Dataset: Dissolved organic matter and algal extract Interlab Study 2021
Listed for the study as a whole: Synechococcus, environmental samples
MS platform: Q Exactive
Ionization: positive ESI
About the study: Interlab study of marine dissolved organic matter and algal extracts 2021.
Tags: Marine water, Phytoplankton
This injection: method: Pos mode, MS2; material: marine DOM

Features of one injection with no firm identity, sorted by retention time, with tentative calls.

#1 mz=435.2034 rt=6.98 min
Strong, above 25% of base peak	417.2036 357.1729 [C21H25O5+ (C2H6O3 lost)] 357.1369 [C20H21O6+ (C3H10O2 lost)] 297.1507 [C19H21O3+] 269.1209 241.1245 [C16H17O2+] 227.1087 [C15H15O2+] 216.1762 201.0926 [C13H13O2+] 189.0924 [C12H13O2+] 173.0972 [C12H13O+] 163.0768 [C10H11O2+] 161.0972 [C11H13O+] 151.0765 [C9H11O2+] 147.0816 [C10H11O+] 137.0607 [C8H9O2+] 135.0815 133.1021 125.0611 [C7H9O2+] 121.1026 121.0658 [C8H9O+] 119.0868 [C9H11+] 109.0662 [C7H9O+] 107.0868 [C8H11+] 105.0711 [C8H9+] 95.0504 [C6H7O+] 93.0713 [C7H9+] 83.0505 [C5H7O+]
Result: C23H31O8+; most likely C23H30O8 as [M+H]+. No structure assigned.

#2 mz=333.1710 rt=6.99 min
Strong, above 25% of base peak	333.1732 [C19H25O5+ precursor] 315.1611 [C19H23O4+ (H2O lost)] 301.1190 287.1662 [C18H23O3+ (CH2O2 lost)] 287.1301 [C17H19O4+ (C2H6O lost)] 273.1509 [C17H21O3+ (C2H4O2 lost)] 273.1172 269.1551 [C18H21O2+ (CH2O2 + H2O lost)] 259.1331 255.1412 [C17H19O2+ (C2H6O3 lost)] 245.1186 [C15H17O3+ (C4H8O2 lost)] 241.1250 [C16H17O2+ (C3H8O3 lost)] 227.1447 [C16H19O+] 227.1089 [C15H15O2+] 213.1287 [C15H17O+] 213.0932 [C14H13O2+] 199.1134 [C14H15O+] 185.1335 [C14H17+] 185.0973 [C13H13O+] 173.0975 [C12H13O+] 171.1180 [C13H15+] 159.1179 [C12H15+] 157.1024 [C12H13+] 145.1023 133.1024 119.0866 [C9H11+] 107.0867 [C8H11+] 81.0713 [C6H9+]
Result: The ion is C19H25O5+.

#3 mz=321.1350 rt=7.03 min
Strong, above 25% of base peak	321.1363 [C17H21O6+ precursor] 303.1617 303.1256 [C17H19O5+ (H2O lost)] 285.1508 275.1661 275.1301 [C16H19O4+ (CH2O2 lost)] 261.1508 261.1148 [C15H17O4+ (C2H4O2 lost)] 257.1555 243.1403 [C16H19O2+ (CH2O4 lost)] 243.1031 [C15H15O3+ (C2H6O3 lost)] 233.1186 [C14H17O3+ (C3H4O3 lost)] 229.1237 [C15H17O2+ (C2H4O4 lost)] 215.1441 [C15H19O+] 215.1083 [C14H15O2+] 201.1288 [C14H17O+] 201.0923 [C13H13O2+] 187.1132 [C13H15O+] 187.0768 [C12H11O2+] 173.0974 [C12H13O+] 171.1180 [C13H15+] 159.1181 [C12H15+] 159.0816 [C11H11O+] 157.1025 [C12H13+] 145.1022 133.1023 119.0867 [C9H11+] 107.0867 [C8H11+]
Result: C17H21O6+; most likely C17H20O6 as [M+H]+. No structure assigned.

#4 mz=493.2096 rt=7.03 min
Strong, above 25% of base peak	189.0919 [C12H13O2+] 177.0921 [C11H13O2+] 173.0975 [C12H13O+] 163.0768 [C10H11O2+] 161.0975 [C11H13O+] 157.1026 [C12H13+] 151.0763 [C9H11O2+] 149.0973 [C10H13O+] 147.0819 [C10H11O+] 135.0817 133.1023 125.0609 [C7H9O2+] 123.0817 121.1022 121.0660 [C8H9O+] 119.0867 [C9H11+] 113.0610 [C6H9O2+] 110.0980 109.0661 [C7H9O+] 107.0868 [C8H11+] 105.0712 [C8H9+] 97.0663 [C6H9O+] 95.0870 [C7H11+] 95.0505 [C6H7O+] 93.0712 [C7H9+] 83.0505 [C5H7O+] 81.0713 [C6H9+] 69.0350 [C4H5O+]
Result: C25H33O10+; most likely C25H32O10 as [M+H]+. No structure assigned.

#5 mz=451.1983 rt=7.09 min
Strong, above 25% of base peak	373.1696 [C21H25O6+ (C2H6O3 lost)] 327.1624 [C20H23O4+] 289.2953 288.2916 257.1186 [C16H17O3+] 239.1097 [C16H15O2+] 227.1090 [C15H15O2+] 189.0924 [C12H13O2+] 173.0973 [C12H13O+] 147.0816 [C10H11O+] 135.0815 123.0816 121.0660 [C8H9O+] 119.0866 [C9H11+] 109.0660 [C7H9O+] 107.0866 [C8H11+] 106.0874 105.0711 [C8H9+] 97.0660 [C6H9O+] 95.0868 [C7H11+] 95.0504 [C6H7O+] 93.0712 [C7H9+] 83.0505 [C5H7O+]
Weak, below 25%	433.1909 [C23H29O8+ (H2O lost)] 313.1463 [C19H21O4+] 267.1404 [C18H19O2+] 121.1023 99.0453 [C5H7O2+]
Result: C23H31O9+; most likely C23H30O9 as [M+H]+. No structure assigned.

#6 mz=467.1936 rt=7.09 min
Strong, above 25% of base peak	449.1816 389.1634 [C21H25O7+ (C2H6O3 lost)] 371.1499 357.1353 [C20H21O6+] 343.1569 [C20H23O5+] 311.1299 297.1140 241.1248 [C16H17O2+] 177.0923 [C11H13O2+] 173.0970 [C12H13O+] 161.0973 [C11H13O+] 159.0815 [C11H11O+] 147.0817 [C10H11O+] 145.1023 135.0815 125.0608 [C7H9O2+] 123.0815 121.0660 [C8H9O+] 119.0867 [C9H11+] 109.0660 [C7H9O+] 107.0867 [C8H11+] 105.0712 [C8H9+] 95.0868 [C7H11+] 95.0505 [C6H7O+] 93.0711 [C7H9+] 83.0505 [C5H7O+] 81.0712 [C6H9+] 81.0348 [C5H5O+]
Result: C23H31O10+; most likely C23H30O10 as [M+H]+. No structure assigned.

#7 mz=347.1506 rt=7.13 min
Strong, above 25% of base peak	347.1525 [C19H23O6+ precursor] 329.1769 329.1408 [C19H21O5+ (H2O lost)] 315.1319 301.1820 301.1457 [C18H21O4+ (CH2O2 lost)] 287.1664 287.1310 [C17H19O4+ (C2H4O2 lost)] 283.1711 255.1406 [C17H19O2+ (C2H4O4 lost)] 241.1243 [C16H17O2+] 227.1084 [C15H15O2+] 213.1292 [C15H17O+] 199.1133 [C14H15O+] 185.0971 [C13H13O+] 173.0971 [C12H13O+] 171.1178 [C13H15+] 159.1180 [C12H15+] 157.1022 [C12H13+] 156.1033 145.1022 121.0659 [C8H9O+] 119.0867 [C9H11+] 109.0661 [C7H9O+] 107.0869 [C8H11+] 95.0504 [C6H7O+] 93.0712 [C7H9+] 83.0505 [C5H7O+]
Result: C19H23O6+; most likely C19H22O6 as [M+H]+. No structure assigned.

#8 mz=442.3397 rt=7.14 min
Strong, above 25% of base peak	117.0922 [C6H13O2+] 59.0505 [C3H7O+]
Weak, below 25%	407.1732 393.1615 375.1464 347.1530 333.1373 329.1417 315.1259 273.1150 241.1247 233.1776 [C12H25O4+] 215.1082 201.0923 189.0924 [C12H13O2+] 175.1342 [C9H19O3+] 173.0971 [C12H13O+] 147.0815 [C10H11O+] 123.0814 121.0658 [C8H9O+] 119.0868 [C9H11+] 115.0764 [C6H11O2+] 109.0661 [C7H9O+] 107.0867 [C8H11+] 95.0504 [C6H7O+] 93.0712 [C7H9+] 83.0505 [C5H7O+] 57.0349 [C3H5O+]
Result: [M+NH4]+ of C21H44O8; best candidate, uncertain: PPG (7), CC(O)COC(C)COC(C)COC(C)COC(C)COC(C)COC(C)CO.
Candidates for C21H44O8 [M+NH4]+, with the chance of each: PPG (7), CC(O)COC(C)COC(C)COC(C)COC(C)COC(C)COC(C)CO 0.65; CC(O)COCC(C)OCC(C)OCC(C)OCC(C)OCC(C)OCC(C)O 0.05; not listed 0.30

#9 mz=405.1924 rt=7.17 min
Strong, above 25% of base peak	387.1876 345.1730 [C20H25O5+ (C2H4O2 lost)] 345.1363 [C19H21O6+ (C3H8O lost)] 341.1766 [C21H25O4+ (CH2O2 + H2O lost)] 327.1609 [C20H23O4+ (C2H6O3 lost)] 327.1245 [C19H19O5+ (C3H10O2 lost)] 299.1661 [C19H23O3+] 281.1555 [C19H21O2+] 267.1400 [C18H19O2+] 239.1094 [C16H15O2+] 215.1081 [C14H15O2+] 211.1144 [C15H15O+] 189.0922 [C12H13O2+] 173.0972 [C12H13O+] 171.1179 [C13H15+] 163.0764 [C10H11O2+] 157.1023 [C12H13+] 149.0971 [C10H13O+] 145.1021 135.0816 119.0867 [C9H11+] 109.0660 [C7H9O+] 107.0868 [C8H11+] 105.0710 [C8H9+] 95.0503 [C6H7O+] 93.0711 [C7H9+] 83.0505 [C5H7O+] 81.0712 [C6H9+]
Result: C22H29O7+; most likely C22H28O7 as [M+H]+. No structure assigned.

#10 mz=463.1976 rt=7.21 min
Strong, above 25% of base peak	445.1854 385.1686 [C22H25O6+ (C2H6O3 lost)] 203.1082 [C13H15O2+] 189.0922 [C12H13O2+] 173.0973 [C12H13O+] 167.0723 [C9H11O3+] 163.0768 [C10H11O2+] 161.0975 [C11H13O+] 159.1178 [C12H15+] 159.0817 [C11H11O+] 151.0765 [C9H11O2+] 145.1021 137.0607 [C8H9O2+] 135.0815 123.0815 121.1024 121.0660 [C8H9O+] 119.0866 [C9H11+] 109.1025 [C8H13+] 109.0661 [C7H9O+] 107.0868 [C8H11+] 105.0712 [C8H9+] 97.0661 [C6H9O+] 95.0868 [C7H11+] 95.0504 [C6H7O+] 93.0713 [C7H9+] 83.0505 [C5H7O+] 81.0713 [C6H9+]
Result: C24H31O9+; most likely C24H30O9 as [M+H]+. No structure assigned.

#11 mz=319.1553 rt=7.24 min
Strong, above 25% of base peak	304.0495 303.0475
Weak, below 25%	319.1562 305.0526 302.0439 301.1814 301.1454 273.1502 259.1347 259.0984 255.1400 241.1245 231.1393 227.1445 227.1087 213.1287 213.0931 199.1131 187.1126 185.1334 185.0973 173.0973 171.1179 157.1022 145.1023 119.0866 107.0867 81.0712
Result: C18H23O5+; most likely C18H22O5 as [M+H]+. No structure assigned.

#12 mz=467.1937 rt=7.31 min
Strong, above 25% of base peak	449.1798 389.1616 [C21H25O7+ (C2H6O3 lost)] 371.1511 [C21H23O6+ (C2H8O4 lost)] 357.1356 [C20H21O6+] 343.1570 [C20H23O5+] 329.1402 [C19H21O5+] 311.1305 269.1206 [C17H17O3+] 227.1090 [C15H15O2+] 201.0932 [C13H13O2+] 163.0765 [C10H11O2+] 159.0816 [C11H11O+] 151.0767 [C9H11O2+] 141.0559 [C7H9O3+] 135.0815 133.1024 123.0818 121.1023 119.0868 [C9H11+] 109.0661 [C7H9O+] 107.0868 [C8H11+] 99.0453 [C5H7O2+] 95.0870 [C7H11+] 95.0506 [C6H7O+] 93.0712 [C7H9+] 83.0505 [C5H7O+] 81.0712 [C6H9+] 69.0349 [C4H5O+]
Result: C23H31O10+; most likely C23H30O10 as [M+H]+. No structure assigned.

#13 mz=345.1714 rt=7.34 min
Strong, above 25% of base peak	345.1738 [C20H25O5+ precursor] 328.1971 327.1619 [C20H23O4+ (H2O lost)] 299.1667 [C19H23O3+ (CH2O2 lost)] 285.1509 [C18H21O3+ (C2H4O2 lost)] 194.0860 176.0753 135.0815 128.0717 110.0614 107.0868 [C8H11+]
Weak, below 25%	239.1461 [C17H19O+] 225.1306 211.1143 [C15H15O+] 173.0974 [C12H13O+] 171.1179 [C13H15+] 159.0485 158.0647 157.1026 [C12H13+] 145.1024 123.0815 119.0868 [C9H11+] 111.0453 [C6H7O2+] 109.0660 [C7H9O+] 95.0868 [C7H11+] 93.0713 [C7H9+] 69.0713 [C5H9+] 61.0120
Result: The ion is C20H25O5+.

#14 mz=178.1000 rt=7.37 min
Strong, above 25% of base peak	178.1005 [C8H17ClNO+ precursor] 125.0971 97.1024 [C7H13+ (CH4ClNO lost)] 83.0868 [C6H11+ (C2H6ClNO lost)] 55.0555 [C4H7+]
Weak, below 25%	142.1236 [C8H16NO+ (HCl lost)] 126.1004 124.1132 107.0867 100.1132 [C6H14N+ (C2H3ClO lost)] 100.0769 [C5H10NO+ (C3H7Cl lost)] 98.1057 88.0769 86.0613 [C4H8NO+ (C4H9Cl lost)] 84.0901 84.0822 83.0505 [C5H7O+ (C3H10ClN lost)] 81.0712 [C6H9+ (C2H8ClNO lost)] 79.0555 [C6H7+ (C2H10ClNO lost)] 74.0614 72.0457 [C3H6NO+] 69.0712 [C5H9+] 69.0348 [C4H5O+] 67.0556 [C5H7+] 58.0664 57.0712 [C4H9+] 55.0192 [C3H3O+]
Result: C8H17ClNO+; most likely C8H16ClNO as [M+H]+. No structure assigned.
Candidates for C8H16ClNO [M+H]+, with the chance of each: 8-chlorooctanamide, NC(=O)CCCCCCCCl 0.34; 3-chlorooctanamide, CCCCCC(Cl)CC(N)=O 0.06; not listed 0.60

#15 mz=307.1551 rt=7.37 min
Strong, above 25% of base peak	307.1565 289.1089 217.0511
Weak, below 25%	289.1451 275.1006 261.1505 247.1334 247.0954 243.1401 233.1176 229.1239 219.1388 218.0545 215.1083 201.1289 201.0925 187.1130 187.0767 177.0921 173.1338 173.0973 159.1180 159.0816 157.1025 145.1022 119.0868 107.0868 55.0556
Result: C17H23O5+; most likely C17H22O5 as [M+H]+. No structure assigned.

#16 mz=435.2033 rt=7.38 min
Strong, above 25% of base peak	417.1978 339.1609 [C21H23O4+ (C2H8O4 lost)] 311.1297 297.1502 [C19H21O3+] 297.1136 288.2917 269.1189 [C17H17O3+] 223.0540 195.0582 187.0767 [C12H11O2+] 161.0974 [C11H13O+] 159.0815 [C11H11O+] 157.1026 [C12H13+] 145.1022 135.0815 133.1024 131.0867 [C10H11+] 123.0815 119.0866 [C9H11+] 109.0660 [C7H9O+] 107.0867 [C8H11+] 105.0711 [C8H9+] 95.0869 [C7H11+] 95.0504 [C6H7O+] 93.0711 [C7H9+] 83.0868 [C6H11+] 83.0505 [C5H7O+] 81.0712 [C6H9+]
Result: C23H31O8+; most likely C23H30O8 as [M+H]+. No structure assigned.

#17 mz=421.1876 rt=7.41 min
Strong, above 25% of base peak	289.2951 288.2917 73.0298 [C3H5O2+]
Weak, below 25%	421.1918 [C22H29O8+ precursor] 403.1765 [C22H27O7+ (H2O lost)] 357.1726 [C21H25O5+ (CH2O2 + H2O lost)] 343.1567 [C20H23O5+ (C2H6O3 lost)] 325.1454 [C20H21O4+ (C2H8O4 lost)] 315.1617 [C19H23O4+] 301.1456 [C18H21O4+] 297.1509 [C19H21O3+] 283.1353 [C18H19O3+] 270.2811 255.1399 [C17H19O2+] 241.1243 [C16H17O2+] 227.1094 [C15H15O2+] 173.0974 [C12H13O+] 145.1021 133.1023 121.1024 119.0868 [C9H11+] 109.0660 [C7H9O+] 107.0866 [C8H11+] 106.0874 105.0712 [C8H9+] 95.0868 [C7H11+] 83.0506 [C5H7O+] 81.0713 [C6H9+]
Result: C22H29O8+; most likely C22H28O8 as [M+H]+. No structure assigned.

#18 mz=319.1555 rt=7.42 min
Strong, above 25% of base peak	319.1570 [C18H23O5+ precursor] 304.0495 303.0477 301.1455 [C18H21O4+ (H2O lost)] 273.1505 [C17H21O3+ (CH2O2 lost)] 259.1348 [C16H19O3+ (C2H4O2 lost)] 255.1400 [C17H19O2+ (CH2O2 + H2O lost)] 241.1249 [C16H17O2+ (C2H6O3 lost)] 213.1290 [C15H17O+] 199.1132 [C14H15O+]
Weak, below 25%	301.1816 283.1345 [C18H19O3+ (2 H2O lost)] 259.0991 [C15H15O4+ (C3H8O lost)] 245.1550 [C16H21O2+ (C2H2O3 lost)] 231.1395 [C15H19O2+ (C3H4O3 lost)] 227.1446 [C16H19O+ (C2H4O4 lost)] 227.1089 [C15H15O2+ (C3H8O3 lost)] 217.1234 [C14H17O2+] 213.0933 [C14H13O2+] 185.1338 [C14H17+] 185.0975 [C13H13O+] 173.0975 [C12H13O+] 171.1180 [C13H15+] 159.1179 [C12H15+] 157.1022 [C12H13+] 145.1022 143.0866 [C11H11+] 107.0868 [C8H11+]
Result: C18H23O5+; most likely C18H22O5 as [M+H]+. No structure assigned.

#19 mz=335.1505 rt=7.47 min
Strong, above 25% of base peak	335.1520 [C18H23O6+ precursor] 317.1773 317.1405 [C18H21O5+ (H2O lost)] 303.1333 289.1817 289.1457 [C17H21O4+ (CH2O2 lost)] 275.1304 [C16H19O4+ (C2H4O2 lost)] 271.1711 271.1356 [C17H19O3+ (CH2O2 + H2O lost)] 271.1084 257.1192 [C16H17O3+ (C2H6O3 lost)] 243.1397 [C16H19O2+ (C2H4O4 lost)] 229.1242 [C15H17O2+] 229.0990 215.1083 [C14H15O2+] 211.1135 [C15H15O+] 201.1288 [C14H17O+] 201.0910 187.1131 [C13H15O+] 173.0974 [C12H13O+] 171.1180 [C13H15+] 161.0974 [C11H13O+] 159.1180 [C12H15+] 157.1023 [C12H13+] 145.1022 133.1023 119.0866 [C9H11+] 107.0868 [C8H11+]
Result: The ion is C18H23O6+.
